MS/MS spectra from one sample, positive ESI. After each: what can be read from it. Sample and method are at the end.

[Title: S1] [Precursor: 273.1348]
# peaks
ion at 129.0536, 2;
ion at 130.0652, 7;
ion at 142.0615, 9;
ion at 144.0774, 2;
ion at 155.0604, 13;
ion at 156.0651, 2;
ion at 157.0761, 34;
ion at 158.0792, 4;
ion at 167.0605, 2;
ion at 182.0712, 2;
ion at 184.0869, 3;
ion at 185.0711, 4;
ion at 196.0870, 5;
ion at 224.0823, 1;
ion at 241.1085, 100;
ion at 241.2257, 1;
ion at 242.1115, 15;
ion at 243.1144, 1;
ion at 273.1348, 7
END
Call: Tentative composition C14H17N4O2+. This ion alone may not settle the call. Estimated probability 0.71. RT 5.2 min.
Fragment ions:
  m/z 273.1348 C14H17N4O2+ precursor
  m/z 241.1085 C13H13N4O+
  m/z 196.0870 C12H10N3+
  m/z 185.0711 C11H9N2O+
  m/z 157.0761 C10H9N2+
  m/z 155.0604 C10H7N2+
  m/z 142.0615 C5H8N3O2+
  m/z 130.0652 C9H8N+

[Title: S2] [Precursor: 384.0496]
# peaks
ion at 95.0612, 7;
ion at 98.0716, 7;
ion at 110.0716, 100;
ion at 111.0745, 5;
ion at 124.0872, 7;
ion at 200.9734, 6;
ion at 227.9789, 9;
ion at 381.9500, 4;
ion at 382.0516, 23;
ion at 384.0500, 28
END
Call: Tentative formulas, best first: C14H14N3O8S+, score 0.57. Top candidate: [M+H]+ of C14H13N3O8S. Assuming C14H14N3O8S+: main product ions: 124.0872 C6H10N3+, 110.0716 C5H8N3+, 98.0716 C4H8N3+, 95.0612 C5H7N2+. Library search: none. RT 5.2 min.

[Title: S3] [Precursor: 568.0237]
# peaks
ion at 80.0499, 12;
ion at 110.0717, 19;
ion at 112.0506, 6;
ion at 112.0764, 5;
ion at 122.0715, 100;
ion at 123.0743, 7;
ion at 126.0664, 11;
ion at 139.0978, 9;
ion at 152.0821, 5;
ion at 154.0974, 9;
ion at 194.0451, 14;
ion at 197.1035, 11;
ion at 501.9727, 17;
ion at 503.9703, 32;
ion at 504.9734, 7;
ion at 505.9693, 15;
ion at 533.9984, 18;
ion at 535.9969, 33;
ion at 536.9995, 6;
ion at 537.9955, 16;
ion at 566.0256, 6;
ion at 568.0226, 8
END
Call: Neutral losses: CH4O to 535.9969. By mass alone: 80.0499 C5H6N+. Formula: undetermined. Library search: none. RT 6.0 min.

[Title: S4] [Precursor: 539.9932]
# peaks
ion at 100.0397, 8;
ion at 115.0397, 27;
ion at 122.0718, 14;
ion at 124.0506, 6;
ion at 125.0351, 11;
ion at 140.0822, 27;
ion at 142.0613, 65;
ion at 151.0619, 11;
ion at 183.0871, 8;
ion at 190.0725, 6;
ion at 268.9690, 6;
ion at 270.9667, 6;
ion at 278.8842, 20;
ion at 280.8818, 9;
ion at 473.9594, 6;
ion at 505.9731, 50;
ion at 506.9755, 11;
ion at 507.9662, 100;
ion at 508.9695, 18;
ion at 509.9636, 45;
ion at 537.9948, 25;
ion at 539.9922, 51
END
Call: Neutral losses: CH4O to 507.9662. By mass alone: 115.0397 C5H7O3+, 100.0397 C4H6NO2+. Formula: undetermined. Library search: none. RT 6.4 min.

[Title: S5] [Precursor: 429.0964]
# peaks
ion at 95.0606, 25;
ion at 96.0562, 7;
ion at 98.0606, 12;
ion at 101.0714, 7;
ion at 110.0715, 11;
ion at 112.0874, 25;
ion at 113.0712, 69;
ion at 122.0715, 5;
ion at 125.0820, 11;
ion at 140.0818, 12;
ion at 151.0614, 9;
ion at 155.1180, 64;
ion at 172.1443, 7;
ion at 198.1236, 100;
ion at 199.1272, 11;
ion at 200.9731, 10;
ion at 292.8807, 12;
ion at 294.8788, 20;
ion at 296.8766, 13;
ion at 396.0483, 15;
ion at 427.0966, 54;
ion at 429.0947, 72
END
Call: By mass alone: 113.0712 C5H9N2O+, 101.0714 C4H9N2O+, 95.0606 C5H7N2+. Formula: undetermined. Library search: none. RT 6.2 min.

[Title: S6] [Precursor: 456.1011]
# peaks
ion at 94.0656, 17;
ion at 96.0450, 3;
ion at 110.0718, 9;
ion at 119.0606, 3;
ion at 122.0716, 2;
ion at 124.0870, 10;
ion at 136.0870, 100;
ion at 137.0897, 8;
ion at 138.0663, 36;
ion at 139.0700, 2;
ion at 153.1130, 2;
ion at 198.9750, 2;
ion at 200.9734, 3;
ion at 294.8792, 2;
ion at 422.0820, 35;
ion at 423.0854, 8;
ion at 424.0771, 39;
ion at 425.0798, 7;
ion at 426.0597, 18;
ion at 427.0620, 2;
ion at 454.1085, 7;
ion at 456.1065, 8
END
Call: Neutral losses: CH4O to 424.0771. By mass alone: 94.0656 C6H8N+. Formula: undetermined. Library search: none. RT 6.2 min.

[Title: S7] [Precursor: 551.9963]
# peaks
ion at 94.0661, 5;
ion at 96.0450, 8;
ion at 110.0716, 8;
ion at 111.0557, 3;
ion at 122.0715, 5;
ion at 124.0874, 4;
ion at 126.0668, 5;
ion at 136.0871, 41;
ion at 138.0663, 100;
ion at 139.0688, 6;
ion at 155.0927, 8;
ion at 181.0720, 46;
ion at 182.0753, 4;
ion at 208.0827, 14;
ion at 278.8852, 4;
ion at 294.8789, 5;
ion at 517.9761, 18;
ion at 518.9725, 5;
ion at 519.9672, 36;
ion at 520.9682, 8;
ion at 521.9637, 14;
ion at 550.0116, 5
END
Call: Neutral losses: CH4O to 519.9672. By mass alone: 94.0661 C6H8N+. Formula: undetermined. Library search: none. RT 5.9 min.

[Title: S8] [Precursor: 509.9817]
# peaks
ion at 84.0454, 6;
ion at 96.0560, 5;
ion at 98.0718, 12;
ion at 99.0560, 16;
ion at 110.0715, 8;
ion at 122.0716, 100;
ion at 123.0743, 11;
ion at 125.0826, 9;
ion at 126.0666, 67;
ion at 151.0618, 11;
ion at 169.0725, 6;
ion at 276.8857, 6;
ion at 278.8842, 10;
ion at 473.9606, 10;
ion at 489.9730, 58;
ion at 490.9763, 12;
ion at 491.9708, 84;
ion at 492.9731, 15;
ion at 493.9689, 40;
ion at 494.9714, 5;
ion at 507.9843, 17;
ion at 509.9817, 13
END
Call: Neutral losses: H2O to 491.9708, HF to 489.9730. By mass alone: 99.0560 C4H7N2O+, 84.0454 C4H6NO+. Formula: undetermined. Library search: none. RT 6.4 min.

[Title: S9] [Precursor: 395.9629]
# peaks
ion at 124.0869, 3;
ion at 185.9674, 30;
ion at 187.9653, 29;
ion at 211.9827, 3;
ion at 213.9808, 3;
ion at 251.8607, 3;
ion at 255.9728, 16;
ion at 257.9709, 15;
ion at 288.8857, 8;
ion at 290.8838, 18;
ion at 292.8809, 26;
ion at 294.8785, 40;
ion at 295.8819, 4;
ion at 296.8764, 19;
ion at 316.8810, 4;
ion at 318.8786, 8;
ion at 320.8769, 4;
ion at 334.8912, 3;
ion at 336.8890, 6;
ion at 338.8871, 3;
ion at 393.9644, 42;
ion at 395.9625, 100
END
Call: Likely inorganic or metal-containing ion. Estimated probability 0.80. RT 5.3 min.

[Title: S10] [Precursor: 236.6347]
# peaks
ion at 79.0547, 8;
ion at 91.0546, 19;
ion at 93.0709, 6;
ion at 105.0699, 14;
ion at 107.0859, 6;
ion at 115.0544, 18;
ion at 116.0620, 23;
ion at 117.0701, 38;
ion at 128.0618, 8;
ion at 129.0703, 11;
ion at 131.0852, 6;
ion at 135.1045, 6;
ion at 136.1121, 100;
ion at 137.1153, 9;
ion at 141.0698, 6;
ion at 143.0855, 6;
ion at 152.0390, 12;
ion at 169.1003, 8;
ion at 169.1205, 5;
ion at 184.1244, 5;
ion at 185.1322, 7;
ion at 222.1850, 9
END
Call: Formula: undetermined. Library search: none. RT 5.8 min.

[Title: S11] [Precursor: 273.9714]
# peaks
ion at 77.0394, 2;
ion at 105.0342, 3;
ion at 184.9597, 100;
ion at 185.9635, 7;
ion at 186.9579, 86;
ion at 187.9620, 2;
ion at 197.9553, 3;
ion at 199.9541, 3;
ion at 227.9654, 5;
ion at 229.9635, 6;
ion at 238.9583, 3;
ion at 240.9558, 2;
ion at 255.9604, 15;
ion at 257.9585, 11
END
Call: Likely inorganic or metal-containing ion. Estimated probability 0.80. RT 5.7 min.

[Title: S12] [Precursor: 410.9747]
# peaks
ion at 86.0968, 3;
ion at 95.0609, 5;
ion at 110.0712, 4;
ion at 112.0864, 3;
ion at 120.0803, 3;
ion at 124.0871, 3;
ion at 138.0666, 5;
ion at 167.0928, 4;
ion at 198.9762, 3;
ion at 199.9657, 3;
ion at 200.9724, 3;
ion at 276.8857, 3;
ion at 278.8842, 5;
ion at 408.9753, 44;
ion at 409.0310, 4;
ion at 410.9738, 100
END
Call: Likely inorganic or metal-containing ion. Estimated probability 0.80. RT 5.3 min.

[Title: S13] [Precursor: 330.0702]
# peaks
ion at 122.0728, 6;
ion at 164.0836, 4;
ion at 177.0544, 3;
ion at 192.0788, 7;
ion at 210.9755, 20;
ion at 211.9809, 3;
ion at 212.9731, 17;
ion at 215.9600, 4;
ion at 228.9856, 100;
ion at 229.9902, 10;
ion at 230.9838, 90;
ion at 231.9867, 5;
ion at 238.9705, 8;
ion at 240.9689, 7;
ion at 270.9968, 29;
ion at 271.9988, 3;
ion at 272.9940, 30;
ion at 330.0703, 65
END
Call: Likely inorganic or metal-containing ion. Estimated probability 0.80. RT 5.4 min.

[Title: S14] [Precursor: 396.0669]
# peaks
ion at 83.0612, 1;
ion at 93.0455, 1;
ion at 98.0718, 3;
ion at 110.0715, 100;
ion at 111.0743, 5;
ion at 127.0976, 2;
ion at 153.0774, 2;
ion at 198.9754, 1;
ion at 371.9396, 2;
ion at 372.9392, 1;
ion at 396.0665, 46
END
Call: Ion C15H19BrN5O3+, likely [M+H]+ of C15H18BrN5O3; structure open. Estimated probability 0.76. RT 6.0 min.
Ranked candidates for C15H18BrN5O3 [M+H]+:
  0.14 COc1ccc(CC(=NO)C(=O)NCCc2c[nH]c(=N)[nH]2)cc1Br (in silico)
  0.86 something else
Fragment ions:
  m/z 396.0665 C15H19BrN5O3+ precursor
  m/z 110.0715 C5H8N3+

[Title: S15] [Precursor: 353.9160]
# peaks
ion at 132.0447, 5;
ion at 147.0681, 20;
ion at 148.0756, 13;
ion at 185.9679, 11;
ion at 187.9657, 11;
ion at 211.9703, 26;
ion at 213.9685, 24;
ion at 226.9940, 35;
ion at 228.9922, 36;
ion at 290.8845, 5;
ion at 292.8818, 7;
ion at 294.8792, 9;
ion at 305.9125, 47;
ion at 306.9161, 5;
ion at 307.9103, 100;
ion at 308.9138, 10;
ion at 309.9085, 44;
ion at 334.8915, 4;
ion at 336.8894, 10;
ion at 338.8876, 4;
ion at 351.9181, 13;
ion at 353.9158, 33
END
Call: Likely inorganic or metal-containing ion. Estimated probability 0.80. RT 5.2 min.

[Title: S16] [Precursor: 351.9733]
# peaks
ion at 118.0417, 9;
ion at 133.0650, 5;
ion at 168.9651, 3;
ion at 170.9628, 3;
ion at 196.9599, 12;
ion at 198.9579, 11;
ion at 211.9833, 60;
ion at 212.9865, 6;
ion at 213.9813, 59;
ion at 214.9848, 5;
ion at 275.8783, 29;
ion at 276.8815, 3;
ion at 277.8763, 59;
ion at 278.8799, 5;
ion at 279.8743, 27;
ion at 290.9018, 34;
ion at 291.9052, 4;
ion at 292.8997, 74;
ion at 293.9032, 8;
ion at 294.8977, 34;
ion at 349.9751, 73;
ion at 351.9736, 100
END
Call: Likely inorganic or metal-containing ion. Estimated probability 0.80. RT 5.3 min.

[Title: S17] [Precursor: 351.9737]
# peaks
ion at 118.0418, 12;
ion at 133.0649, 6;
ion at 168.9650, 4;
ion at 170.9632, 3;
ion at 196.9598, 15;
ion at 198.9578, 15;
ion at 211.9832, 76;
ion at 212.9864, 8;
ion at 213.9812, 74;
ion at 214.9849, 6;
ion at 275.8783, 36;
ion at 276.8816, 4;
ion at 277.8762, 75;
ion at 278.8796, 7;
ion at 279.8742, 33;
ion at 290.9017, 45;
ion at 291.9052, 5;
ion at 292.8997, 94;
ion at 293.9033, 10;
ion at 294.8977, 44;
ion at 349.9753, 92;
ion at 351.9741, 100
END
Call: Likely inorganic or metal-containing ion. Estimated probability 0.80. RT 6.0 min.

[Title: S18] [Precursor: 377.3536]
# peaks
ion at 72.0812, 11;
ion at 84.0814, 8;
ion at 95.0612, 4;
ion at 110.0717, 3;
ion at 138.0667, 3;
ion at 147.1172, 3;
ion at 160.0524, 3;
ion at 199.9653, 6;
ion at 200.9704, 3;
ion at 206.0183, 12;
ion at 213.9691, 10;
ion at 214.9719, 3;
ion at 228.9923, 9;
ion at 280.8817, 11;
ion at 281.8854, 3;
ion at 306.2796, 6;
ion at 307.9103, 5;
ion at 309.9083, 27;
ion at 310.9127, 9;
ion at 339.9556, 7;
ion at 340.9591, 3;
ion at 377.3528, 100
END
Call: By mass alone: 147.1172 C11H15+, 95.0612 C5H7N2+, 84.0814 C5H10N+, 72.0812 C4H10N+. Formula: undetermined. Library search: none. RT 6.2 min.

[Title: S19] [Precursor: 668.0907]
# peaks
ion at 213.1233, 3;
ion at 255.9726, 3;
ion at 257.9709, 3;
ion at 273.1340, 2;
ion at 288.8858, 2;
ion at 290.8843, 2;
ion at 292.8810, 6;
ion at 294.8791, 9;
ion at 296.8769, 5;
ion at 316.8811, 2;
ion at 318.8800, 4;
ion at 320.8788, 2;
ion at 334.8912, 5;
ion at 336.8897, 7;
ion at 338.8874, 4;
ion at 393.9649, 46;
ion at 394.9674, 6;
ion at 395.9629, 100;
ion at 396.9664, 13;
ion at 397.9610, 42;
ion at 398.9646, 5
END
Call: Likely inorganic or metal-containing ion. Estimated probability 0.80. RT 5.3 min.

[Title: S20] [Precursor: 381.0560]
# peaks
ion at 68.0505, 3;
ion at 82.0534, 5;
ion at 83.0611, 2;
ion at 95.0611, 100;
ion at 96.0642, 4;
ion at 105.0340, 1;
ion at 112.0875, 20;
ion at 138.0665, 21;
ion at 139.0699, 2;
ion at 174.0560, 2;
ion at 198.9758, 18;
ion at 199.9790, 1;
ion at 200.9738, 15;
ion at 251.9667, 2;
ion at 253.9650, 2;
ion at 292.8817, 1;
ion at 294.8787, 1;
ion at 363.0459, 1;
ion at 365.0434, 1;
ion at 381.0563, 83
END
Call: [M+H]+ of C15H17BrN4O3, probably COc1ccc(CC(=NO)C(=O)NCCc2c[nH]cn2)cc1Br. Estimated probability 0.76. RT 5.6 min.
Ranked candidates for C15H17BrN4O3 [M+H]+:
  0.76 COc1ccc(CC(=NO)C(=O)NCCc2c[nH]cn2)cc1Br
  0.24 something else
Fragment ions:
  m/z 381.0563 C15H18BrN4O3+ precursor
  m/z 198.9758 C8H8BrO+ from *Cc1ccc(OC)c(Br)c1
  m/z 138.0665 C6H8N3O+ from *C(=O)NCCc1c[nH]cn1
  m/z 112.0875 C5H10N3+ from *NCCc1c[nH]cn1
  m/z 95.0611 C5H7N2+ from *CCc1c[nH]cn1

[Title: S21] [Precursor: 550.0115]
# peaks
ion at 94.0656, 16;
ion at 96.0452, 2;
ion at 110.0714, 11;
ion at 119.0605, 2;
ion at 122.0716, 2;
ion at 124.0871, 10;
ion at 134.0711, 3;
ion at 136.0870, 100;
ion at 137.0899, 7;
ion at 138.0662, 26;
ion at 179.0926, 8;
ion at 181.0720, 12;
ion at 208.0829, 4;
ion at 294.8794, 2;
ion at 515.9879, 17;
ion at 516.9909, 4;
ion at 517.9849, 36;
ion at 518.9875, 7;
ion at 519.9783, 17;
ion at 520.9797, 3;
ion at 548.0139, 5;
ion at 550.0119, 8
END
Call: Neutral losses: CH4O to 517.9849. By mass alone: 94.0656 C6H8N+. Formula: undetermined. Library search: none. RT 6.0 min.

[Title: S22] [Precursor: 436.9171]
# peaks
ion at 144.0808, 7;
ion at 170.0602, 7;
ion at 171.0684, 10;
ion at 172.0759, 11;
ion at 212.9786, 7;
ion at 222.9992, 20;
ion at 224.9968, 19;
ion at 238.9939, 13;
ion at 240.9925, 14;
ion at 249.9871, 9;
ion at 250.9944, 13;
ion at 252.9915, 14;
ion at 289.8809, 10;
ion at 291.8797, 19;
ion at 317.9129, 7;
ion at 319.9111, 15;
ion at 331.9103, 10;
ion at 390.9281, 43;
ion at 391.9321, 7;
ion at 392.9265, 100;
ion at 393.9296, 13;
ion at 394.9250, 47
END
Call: Neutral losses: CO2 to 392.9265. Formula: undetermined. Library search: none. RT 5.7 min.

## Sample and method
Organism or sample type: Pseudoceratina (sponge)
Material: frozen sponge tissue
Extract: dichloromethane-methanol (1:1)
Method: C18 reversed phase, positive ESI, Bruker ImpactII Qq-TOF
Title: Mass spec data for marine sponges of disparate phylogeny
Keywords: Marine sponge, Natural products
